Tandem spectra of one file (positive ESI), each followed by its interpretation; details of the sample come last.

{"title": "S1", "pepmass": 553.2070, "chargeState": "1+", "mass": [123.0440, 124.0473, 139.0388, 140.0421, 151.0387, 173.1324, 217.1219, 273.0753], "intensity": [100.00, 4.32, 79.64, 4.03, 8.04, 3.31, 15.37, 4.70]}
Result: Low-mass fragments fit 151.0387 C8H7O3+, 139.0388 C7H7O3+, 123.0440 C7H7O2+. No confident formula. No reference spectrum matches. Retention time: 3.3 min.

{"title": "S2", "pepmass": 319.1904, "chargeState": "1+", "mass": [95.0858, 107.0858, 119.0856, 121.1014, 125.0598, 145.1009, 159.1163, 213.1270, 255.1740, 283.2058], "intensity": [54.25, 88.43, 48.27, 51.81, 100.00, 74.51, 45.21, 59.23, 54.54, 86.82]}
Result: Low-mass fragments fit 125.0598 C7H9O2+, 119.0856 C9H11+, 107.0858 C8H11+, 95.0858 C7H11+. No confident formula. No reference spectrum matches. Retention time: 3.3 min.

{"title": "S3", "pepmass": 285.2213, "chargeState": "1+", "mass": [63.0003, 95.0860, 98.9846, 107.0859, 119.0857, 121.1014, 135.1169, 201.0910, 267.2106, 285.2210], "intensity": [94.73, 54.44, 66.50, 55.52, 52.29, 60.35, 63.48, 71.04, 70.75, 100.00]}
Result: Low-mass fragments fit 135.1169 C10H15+, 119.0857 C9H11+, 107.0859 C8H11+, 95.0860 C7H11+. No confident formula. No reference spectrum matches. Retention time: 3.4 min.

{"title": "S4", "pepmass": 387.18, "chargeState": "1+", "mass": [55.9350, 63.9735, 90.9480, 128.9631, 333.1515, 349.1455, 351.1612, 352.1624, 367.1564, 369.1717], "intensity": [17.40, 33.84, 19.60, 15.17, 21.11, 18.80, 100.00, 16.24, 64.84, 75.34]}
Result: No confident formula. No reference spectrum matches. Retention time: 3.5 min.

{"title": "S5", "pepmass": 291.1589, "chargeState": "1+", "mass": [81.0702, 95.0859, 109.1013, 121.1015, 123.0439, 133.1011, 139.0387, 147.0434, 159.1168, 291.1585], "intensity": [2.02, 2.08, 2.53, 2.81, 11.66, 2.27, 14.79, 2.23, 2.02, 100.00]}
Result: Low-mass fragments fit 159.1168 C12H15+, 139.0387 C7H7O3+, 133.1011 C10H13+, 123.0439 C7H7O2+, 109.1013 C8H13+, 95.0859 C7H11+, 81.0702 C6H9+. No confident formula. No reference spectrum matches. Retention time: 3.5 min.

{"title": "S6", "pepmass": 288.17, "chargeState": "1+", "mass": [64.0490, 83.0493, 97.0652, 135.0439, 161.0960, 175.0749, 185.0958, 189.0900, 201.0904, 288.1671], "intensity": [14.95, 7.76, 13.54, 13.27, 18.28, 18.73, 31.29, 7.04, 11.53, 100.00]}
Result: Low-mass fragments fit 161.0960 C11H13O+, 97.0652 C6H9O+, 83.0493 C5H7O+. No confident formula. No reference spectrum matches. Retention time: 3.6 min.

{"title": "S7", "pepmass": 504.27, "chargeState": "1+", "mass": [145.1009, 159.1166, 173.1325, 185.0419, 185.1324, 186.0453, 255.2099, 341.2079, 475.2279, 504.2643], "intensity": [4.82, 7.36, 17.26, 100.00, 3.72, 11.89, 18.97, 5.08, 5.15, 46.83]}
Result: Low-mass fragments fit 173.1325 C13H17+, 159.1166 C12H15+. No confident formula. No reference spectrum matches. Retention time: 3.6 min.

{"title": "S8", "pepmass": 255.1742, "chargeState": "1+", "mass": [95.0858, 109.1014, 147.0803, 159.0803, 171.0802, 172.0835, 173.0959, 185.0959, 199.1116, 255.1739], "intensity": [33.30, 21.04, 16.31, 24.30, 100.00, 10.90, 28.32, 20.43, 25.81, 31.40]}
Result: Low-mass fragments fit 159.0803 C11H11O+, 147.0803 C10H11O+, 109.1014 C8H13+, 95.0858 C7H11+. No confident formula. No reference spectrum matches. Retention time: 3.7 min.

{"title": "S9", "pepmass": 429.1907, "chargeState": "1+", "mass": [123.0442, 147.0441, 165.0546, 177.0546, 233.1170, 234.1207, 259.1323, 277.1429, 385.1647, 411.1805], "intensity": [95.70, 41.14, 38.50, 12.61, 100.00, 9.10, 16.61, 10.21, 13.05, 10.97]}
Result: Low-mass fragments fit 123.0442 C7H7O2+. No confident formula. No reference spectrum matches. Retention time: 3.7 min.

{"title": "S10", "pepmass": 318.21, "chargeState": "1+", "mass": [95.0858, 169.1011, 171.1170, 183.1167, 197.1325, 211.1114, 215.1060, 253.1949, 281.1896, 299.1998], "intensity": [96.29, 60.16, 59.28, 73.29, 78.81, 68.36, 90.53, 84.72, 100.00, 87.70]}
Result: Low-mass fragments fit 95.0858 C7H11+. No confident formula. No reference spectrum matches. Retention time: 3.7 min.

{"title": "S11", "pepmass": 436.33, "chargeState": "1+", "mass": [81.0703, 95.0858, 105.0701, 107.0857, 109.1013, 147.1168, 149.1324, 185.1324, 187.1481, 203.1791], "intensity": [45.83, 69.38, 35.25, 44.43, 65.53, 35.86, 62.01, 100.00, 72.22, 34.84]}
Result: Ion formula probably C30H43O2+. What was isolated is the M+1 isotope of that ion. Retention time: 3.9 min.

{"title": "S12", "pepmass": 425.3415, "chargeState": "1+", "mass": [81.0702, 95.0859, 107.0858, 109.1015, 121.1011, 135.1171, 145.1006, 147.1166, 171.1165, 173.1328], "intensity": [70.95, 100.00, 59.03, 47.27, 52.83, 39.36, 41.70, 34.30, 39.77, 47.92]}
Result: Low-mass fragments fit 173.1328 C13H17+, 147.1166 C11H15+, 135.1171 C10H15+, 109.1015 C8H13+, 107.0858 C8H11+, 95.0859 C7H11+, 81.0702 C6H9+. No confident formula. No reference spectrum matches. Retention time: 3.9 min.

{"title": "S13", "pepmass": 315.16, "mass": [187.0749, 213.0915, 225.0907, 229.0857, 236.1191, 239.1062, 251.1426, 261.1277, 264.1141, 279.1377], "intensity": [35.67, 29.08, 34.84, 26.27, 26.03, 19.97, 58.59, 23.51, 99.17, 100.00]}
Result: No confident formula. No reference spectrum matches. Retention time: 3.9 min.

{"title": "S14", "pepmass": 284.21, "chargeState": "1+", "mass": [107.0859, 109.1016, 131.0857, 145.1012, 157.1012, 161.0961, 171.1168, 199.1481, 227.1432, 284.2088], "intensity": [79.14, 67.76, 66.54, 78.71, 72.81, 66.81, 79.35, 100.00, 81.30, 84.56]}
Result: Low-mass fragments fit 145.1012 C11H13+, 131.0857 C10H11+, 109.1016 C8H13+, 107.0859 C8H11+. No confident formula. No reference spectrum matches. Retention time: 3.9 min.

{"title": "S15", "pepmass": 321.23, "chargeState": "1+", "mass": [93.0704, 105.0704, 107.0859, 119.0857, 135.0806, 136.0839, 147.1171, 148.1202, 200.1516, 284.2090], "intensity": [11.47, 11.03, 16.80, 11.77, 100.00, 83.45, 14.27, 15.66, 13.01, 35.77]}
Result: Low-mass fragments fit 147.1171 C11H15+, 119.0857 C9H11+, 107.0859 C8H11+, 105.0704 C8H9+, 93.0704 C7H9+. No confident formula. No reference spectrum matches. Retention time: 3.9 min.

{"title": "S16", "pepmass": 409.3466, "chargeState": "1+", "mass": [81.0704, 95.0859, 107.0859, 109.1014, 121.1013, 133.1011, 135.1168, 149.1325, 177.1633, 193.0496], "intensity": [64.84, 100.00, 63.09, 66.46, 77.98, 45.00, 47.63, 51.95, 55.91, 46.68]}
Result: Low-mass fragments fit 149.1325 C11H17+, 135.1168 C10H15+, 133.1011 C10H13+, 109.1014 C8H13+, 107.0859 C8H11+, 95.0859 C7H11+, 81.0704 C6H9+. No confident formula. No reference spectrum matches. Retention time: 4.1 min.

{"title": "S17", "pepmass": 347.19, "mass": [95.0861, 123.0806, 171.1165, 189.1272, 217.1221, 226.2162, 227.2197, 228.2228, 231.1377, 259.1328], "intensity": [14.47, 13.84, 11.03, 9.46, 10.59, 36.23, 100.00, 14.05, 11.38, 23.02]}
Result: Low-mass fragments fit 123.0806 C8H11O+, 95.0861 C7H11+. No confident formula. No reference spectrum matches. Retention time: 4.2 min.

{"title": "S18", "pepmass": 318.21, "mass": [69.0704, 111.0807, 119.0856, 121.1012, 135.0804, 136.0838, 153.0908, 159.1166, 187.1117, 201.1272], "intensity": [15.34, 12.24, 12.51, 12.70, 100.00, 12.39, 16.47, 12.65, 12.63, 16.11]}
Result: Low-mass fragments fit 111.0807 C7H11O+, 69.0704 C5H9+. No confident formula. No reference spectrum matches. Retention time: 4.2 min.

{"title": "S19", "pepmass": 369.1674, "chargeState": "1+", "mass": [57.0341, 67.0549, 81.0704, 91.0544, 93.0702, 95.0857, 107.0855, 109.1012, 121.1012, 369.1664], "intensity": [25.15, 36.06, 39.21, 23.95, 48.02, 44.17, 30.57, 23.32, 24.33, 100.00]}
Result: Low-mass fragments fit 109.1012 C8H13+, 107.0855 C8H11+, 95.0857 C7H11+, 93.0702 C7H9+, 91.0544 C7H7+, 81.0704 C6H9+, 67.0549 C5H7+, 57.0341 C3H5O+. Possible markers: 91.0544 (benzyl or tropylium). No confident formula. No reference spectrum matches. Retention time: 4.2 min.

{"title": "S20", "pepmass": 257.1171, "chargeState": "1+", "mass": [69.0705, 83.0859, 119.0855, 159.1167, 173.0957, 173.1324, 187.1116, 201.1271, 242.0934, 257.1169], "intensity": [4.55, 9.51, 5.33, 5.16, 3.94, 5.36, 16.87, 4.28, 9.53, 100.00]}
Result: Low-mass fragments fit 159.1167 C12H15+, 119.0855 C9H11+, 83.0859 C6H11+, 69.0705 C5H9+. No confident formula. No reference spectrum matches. Retention time: 4.2 min.

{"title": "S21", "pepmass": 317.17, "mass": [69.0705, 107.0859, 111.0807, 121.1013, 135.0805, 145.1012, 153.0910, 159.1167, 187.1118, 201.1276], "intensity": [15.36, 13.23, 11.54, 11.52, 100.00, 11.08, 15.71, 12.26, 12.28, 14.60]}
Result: Low-mass fragments fit 159.1167 C12H15+, 145.1012 C11H13+, 135.0805 C9H11O+, 111.0807 C7H11O+, 107.0859 C8H11+, 69.0705 C5H9+. No confident formula. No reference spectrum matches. Retention time: 4.2 min.

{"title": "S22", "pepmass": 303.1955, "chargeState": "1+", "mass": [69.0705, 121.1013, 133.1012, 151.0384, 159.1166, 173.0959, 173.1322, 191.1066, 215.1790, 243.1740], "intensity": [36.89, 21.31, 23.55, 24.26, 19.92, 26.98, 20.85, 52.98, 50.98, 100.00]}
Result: Low-mass fragments fit 159.1166 C12H15+, 133.1012 C10H13+, 69.0705 C5H9+. No confident formula. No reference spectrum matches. Retention time: 4.2 min.

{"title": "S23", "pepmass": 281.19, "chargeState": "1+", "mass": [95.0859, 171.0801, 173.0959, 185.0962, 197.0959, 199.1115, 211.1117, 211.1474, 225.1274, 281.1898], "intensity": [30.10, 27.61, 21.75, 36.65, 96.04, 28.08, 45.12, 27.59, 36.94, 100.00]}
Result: Low-mass fragments fit 95.0859 C7H11+. No confident formula. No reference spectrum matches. Retention time: 4.3 min.

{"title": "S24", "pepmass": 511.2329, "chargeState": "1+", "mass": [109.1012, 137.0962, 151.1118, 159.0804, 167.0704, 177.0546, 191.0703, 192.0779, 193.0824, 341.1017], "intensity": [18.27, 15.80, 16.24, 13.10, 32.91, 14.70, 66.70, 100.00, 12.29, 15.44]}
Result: Low-mass fragments fit 159.0804 C11H11O+, 151.1118 C10H15O+, 137.0962 C9H13O+, 109.1012 C8H13+. No confident formula. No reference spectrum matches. Retention time: 4.3 min.

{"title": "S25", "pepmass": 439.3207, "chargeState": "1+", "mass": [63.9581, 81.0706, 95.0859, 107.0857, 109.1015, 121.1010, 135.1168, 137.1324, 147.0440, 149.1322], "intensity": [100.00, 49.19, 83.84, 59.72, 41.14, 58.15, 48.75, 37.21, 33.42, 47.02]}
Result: Low-mass fragments fit 149.1322 C11H17+, 137.1324 C10H17+, 135.1168 C10H15+, 109.1015 C8H13+, 107.0857 C8H11+, 95.0859 C7H11+. No confident formula. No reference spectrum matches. Retention time: 4.3 min.

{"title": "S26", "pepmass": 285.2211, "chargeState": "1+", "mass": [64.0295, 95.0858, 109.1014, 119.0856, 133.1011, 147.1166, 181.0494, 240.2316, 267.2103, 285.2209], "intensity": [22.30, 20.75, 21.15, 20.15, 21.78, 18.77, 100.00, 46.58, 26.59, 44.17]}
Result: Low-mass fragments fit 147.1166 C11H15+, 133.1011 C10H13+, 119.0856 C9H11+, 109.1014 C8H13+, 95.0858 C7H11+. No confident formula. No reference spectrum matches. Retention time: 4.3 min.

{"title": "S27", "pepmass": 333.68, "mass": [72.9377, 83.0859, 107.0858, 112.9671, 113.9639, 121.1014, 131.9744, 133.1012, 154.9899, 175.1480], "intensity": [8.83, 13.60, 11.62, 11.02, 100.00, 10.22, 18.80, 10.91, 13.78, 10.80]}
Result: Low-mass fragments fit 133.1012 C10H13+, 107.0858 C8H11+, 83.0859 C6H11+. No confident formula. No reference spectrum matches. Retention time: 4.4 min.

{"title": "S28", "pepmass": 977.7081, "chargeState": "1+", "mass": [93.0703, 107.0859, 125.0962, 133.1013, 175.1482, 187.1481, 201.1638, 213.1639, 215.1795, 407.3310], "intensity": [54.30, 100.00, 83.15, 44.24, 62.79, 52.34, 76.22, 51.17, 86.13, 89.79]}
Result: Low-mass fragments fit 133.1013 C10H13+, 125.0962 C8H13O+, 107.0859 C8H11+, 93.0703 C7H9+. No confident formula. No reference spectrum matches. Retention time: 4.4 min.

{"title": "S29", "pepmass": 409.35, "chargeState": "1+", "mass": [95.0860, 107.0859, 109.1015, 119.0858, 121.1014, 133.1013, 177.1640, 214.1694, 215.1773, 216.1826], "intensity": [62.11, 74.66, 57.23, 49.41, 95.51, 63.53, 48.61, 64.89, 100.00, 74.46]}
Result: Low-mass fragments fit 133.1013 C10H13+, 119.0858 C9H11+, 109.1015 C8H13+, 107.0859 C8H11+, 95.0860 C7H11+. No confident formula. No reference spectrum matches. Retention time: 4.4 min.

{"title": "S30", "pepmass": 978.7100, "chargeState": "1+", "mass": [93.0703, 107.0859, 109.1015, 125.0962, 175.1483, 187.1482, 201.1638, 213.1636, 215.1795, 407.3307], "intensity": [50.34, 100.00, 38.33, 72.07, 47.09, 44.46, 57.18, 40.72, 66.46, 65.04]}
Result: Composition C60H97O10+; not identified further. What was isolated is the M+1 isotope of that ion. Retention time: 4.4 min.

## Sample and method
Organism: Euphorbiaceae
MS platform: Q-Exactive Plus
Preparation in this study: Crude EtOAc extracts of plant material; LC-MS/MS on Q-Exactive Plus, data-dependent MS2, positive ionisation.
Setting: New Caledonia
Method: Q-Exactive Plus, ddMS2, positive mode
Material: plant crude extract
Extract: ethyl acetate
Title: New Caledonian Euphorbiaceae part2
MassIVE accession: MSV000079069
